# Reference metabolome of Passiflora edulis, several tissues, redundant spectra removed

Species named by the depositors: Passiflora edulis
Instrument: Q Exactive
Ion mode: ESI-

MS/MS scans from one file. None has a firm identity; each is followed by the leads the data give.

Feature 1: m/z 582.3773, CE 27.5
Small (≤ 10 %): 224.0690 [C7H15NO5P-]	94.9797	168.0420	79.9560	152.9949	225.0067	164.9857	242.0793	71.0125 | Medium (10–50 %): 78.9577	59.0125	80.9639	509.3435	284.2675 | Large (> 50 %): 283.2640 [C18H35O2-]	508.3405 [C25H51NO7P- loss of C3H6O2]
Result: Tentative composition C28H57NO9P-. This spectrum alone may not be enough to confirm it.

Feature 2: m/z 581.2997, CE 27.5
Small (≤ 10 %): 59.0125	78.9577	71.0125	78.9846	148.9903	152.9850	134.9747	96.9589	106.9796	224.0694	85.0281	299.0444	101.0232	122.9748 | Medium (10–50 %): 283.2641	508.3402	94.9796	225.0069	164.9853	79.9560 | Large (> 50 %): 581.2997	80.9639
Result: Tentative composition C27H49O11S-. This spectrum alone may not be enough to confirm it.

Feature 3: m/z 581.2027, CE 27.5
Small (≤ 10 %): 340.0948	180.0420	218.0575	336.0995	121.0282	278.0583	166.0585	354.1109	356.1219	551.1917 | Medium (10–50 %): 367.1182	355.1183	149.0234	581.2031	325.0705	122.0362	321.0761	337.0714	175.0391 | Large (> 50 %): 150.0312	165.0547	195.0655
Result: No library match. Formula: undetermined. Fragments with one fitting formula: 150.0312 C6H4N3O2-, 122.0362 C5H4N3O-.

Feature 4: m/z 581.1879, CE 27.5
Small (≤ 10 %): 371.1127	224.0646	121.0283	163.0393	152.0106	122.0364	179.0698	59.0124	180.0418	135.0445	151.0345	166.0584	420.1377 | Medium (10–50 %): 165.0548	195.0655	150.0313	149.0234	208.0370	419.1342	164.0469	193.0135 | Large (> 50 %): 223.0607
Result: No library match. Ranked ion formulas (unconfirmed): C28H29N4O10- (score 0.10, explains 92%). Fragments with one fitting formula: 150.0313 C6H4N3O2-.

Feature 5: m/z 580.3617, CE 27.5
Small (≤ 10 %): 507.3289	224.0688 [C7H15NO5P-]	168.0423	152.9950	242.0793 | Medium (10–50 %): 59.0125	78.9577	282.2520 | Large (> 50 %): 281.2484 [C18H33O2-]	506.3249 [C25H49NO7P- loss of C3H6O2]
Result: Tentatively the lipid LPC 18:1 (C26H52NO7P, [M+CH3COO]-).

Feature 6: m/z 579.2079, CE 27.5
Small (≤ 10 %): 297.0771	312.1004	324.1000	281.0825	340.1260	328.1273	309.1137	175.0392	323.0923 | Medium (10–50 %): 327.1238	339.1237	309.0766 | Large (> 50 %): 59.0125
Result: Composition C28H35O13-; not identified further.

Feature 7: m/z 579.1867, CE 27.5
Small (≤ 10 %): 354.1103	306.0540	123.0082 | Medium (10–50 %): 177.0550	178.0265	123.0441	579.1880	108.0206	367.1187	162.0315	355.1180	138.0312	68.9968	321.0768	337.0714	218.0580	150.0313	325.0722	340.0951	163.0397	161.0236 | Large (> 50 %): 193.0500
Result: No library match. Formula: undetermined. Fragments with one fitting formula: 150.0313 C6H4N3O2-, 138.0312 C5H4N3O2-, 108.0206 C4H2N3O-.

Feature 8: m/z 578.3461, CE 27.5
Small (≤ 10 %): 224.0687	168.0424	152.9950	242.0792 | Medium (10–50 %): 78.9577	59.0125	505.3126	280.2358 | Large (> 50 %): 279.2328 [C18H31O2-]	504.3097 [C25H47NO7P- loss of C3H6O2]
Result: Tentatively the lipid LPC 18:2 (C26H50NO7P, [M+CH3COO]-).

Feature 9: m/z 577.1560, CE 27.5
Small (≤ 10 %): 312.0599	282.0526	137.0234	211.0760 [C14H11O2-]	59.0125	281.0456 [C16H9O5-]	295.0613 [C17H11O5-]	267.0656	239.0703	253.0506 [C15H9O4-]	323.0554	298.0477	357.0615 [C18H13O8-] | Medium (10–50 %): 341.0661	283.0606	268.0374 [C15H8O5-•]	269.0451	309.0404 [C17H9O6-]	165.0182	327.0505 | Large (> 50 %): 577.1557 [C27H29O14- precursor]	311.0559 [C17H11O6-]
Result: [M-H]- of C27H30O14; probably CC1OC(Oc2cc(O)c3c(=O)cc(-c4ccc(O)cc4)oc3c2C2OC(CO)C(O)C(O)C2O)C(O)C(O)C1O or a near isomer.

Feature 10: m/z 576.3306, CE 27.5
Small (≤ 10 %): 168.0419	152.9949	242.0795	80.9638 | Medium (10–50 %): 59.0125	78.9577	224.0687 [C11H12O5-•]	503.2970	278.2204 | Large (> 50 %): 277.2171 [C18H29O2-]	502.2938 [C25H45NO7P- loss of C3H6O2]
Result: Ion C28H51NO9P-, likely [M+CH3COO]- of C26H48NO7P; structure open. Class: Glycerophospholipids.

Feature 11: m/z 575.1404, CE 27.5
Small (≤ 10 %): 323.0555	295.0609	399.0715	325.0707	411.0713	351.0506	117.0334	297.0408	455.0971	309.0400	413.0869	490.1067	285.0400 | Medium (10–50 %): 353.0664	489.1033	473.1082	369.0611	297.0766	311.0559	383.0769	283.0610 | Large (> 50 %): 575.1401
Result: Ion C27H27O14-, likely [M-H]- of C27H28O14; structure open.

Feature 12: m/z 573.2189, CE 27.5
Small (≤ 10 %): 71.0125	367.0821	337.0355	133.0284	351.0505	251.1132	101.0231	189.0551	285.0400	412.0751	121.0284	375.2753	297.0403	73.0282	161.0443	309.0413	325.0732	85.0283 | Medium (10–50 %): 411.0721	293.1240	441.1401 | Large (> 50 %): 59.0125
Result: Composition C26H37O14-; not identified further.

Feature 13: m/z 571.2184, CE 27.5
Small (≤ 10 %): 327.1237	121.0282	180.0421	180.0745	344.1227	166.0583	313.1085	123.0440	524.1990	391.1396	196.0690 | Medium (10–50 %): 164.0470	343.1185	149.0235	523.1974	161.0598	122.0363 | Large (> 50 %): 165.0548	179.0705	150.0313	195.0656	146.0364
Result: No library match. Formula: undetermined. Fragments with one fitting formula: 150.0313 C6H4N3O2-, 122.0363 C5H4N3O-.

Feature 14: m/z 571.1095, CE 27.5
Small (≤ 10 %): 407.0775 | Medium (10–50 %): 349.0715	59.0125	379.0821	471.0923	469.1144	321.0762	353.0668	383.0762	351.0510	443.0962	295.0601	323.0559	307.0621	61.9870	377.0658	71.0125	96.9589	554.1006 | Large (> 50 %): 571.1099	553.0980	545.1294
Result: Composition C27H23O14-; not identified further.

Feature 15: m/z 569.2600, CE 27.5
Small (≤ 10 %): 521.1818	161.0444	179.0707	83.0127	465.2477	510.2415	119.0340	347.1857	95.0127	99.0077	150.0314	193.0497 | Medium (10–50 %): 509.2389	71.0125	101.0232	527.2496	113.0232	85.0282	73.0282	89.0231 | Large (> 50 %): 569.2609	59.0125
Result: Tentative composition C28H41O12-. This spectrum alone may not be enough to confirm it.

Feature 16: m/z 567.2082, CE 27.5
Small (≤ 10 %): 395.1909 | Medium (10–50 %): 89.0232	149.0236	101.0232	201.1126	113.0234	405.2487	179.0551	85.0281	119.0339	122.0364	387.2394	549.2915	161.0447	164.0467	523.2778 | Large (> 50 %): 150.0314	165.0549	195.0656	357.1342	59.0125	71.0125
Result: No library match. Formula: undetermined. Fragments with one fitting formula: 150.0314 C6H4N3O2-, 122.0364 C5H4N3O-.

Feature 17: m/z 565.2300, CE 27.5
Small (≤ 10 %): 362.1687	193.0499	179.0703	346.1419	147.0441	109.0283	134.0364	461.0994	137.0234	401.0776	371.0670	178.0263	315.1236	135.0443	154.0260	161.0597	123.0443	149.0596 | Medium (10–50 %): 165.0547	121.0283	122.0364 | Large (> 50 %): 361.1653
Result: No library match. Ranked ion formulas (unconfirmed): C29H33N4O8- (score 0.11, explains 90%). Fragments with one fitting formula: 122.0364 C5H4N3O-.

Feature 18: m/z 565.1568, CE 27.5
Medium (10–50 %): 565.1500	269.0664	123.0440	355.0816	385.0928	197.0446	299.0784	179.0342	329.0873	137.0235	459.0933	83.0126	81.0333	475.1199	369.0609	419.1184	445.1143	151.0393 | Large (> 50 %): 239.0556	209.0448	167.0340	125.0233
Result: Tentative composition C26H29O14-.

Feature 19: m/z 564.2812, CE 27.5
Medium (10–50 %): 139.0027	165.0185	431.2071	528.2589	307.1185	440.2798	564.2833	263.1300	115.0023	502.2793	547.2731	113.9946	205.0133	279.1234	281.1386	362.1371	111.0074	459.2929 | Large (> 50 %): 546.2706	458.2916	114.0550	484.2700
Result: Tentative composition C29H42NO10-.

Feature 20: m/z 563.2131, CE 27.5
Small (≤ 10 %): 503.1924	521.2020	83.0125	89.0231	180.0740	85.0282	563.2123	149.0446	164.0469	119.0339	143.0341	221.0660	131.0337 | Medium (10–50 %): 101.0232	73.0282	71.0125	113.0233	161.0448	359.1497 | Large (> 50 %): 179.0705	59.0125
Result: Tentative composition C28H35O12-. This spectrum alone may not be enough to confirm it.

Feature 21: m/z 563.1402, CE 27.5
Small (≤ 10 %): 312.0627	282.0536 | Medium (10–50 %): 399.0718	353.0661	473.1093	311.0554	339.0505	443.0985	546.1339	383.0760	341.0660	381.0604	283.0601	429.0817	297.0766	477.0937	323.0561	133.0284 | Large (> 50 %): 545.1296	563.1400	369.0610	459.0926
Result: [M-H]- of C26H28O14; a weak lead is CC1OC(c2c(O)c(C3OCC(O)C(O)C3O)c3oc(-c4ccc(O)c(O)c4)cc(=O)c3c2O)C(O)C(O)C1O or something close to it.

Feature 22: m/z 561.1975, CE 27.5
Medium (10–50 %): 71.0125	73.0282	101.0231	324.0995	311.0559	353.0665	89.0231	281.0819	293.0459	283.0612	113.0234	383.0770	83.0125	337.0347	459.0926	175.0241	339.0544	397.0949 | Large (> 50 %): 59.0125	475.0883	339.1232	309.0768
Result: Composition C28H33O12-; not identified further.
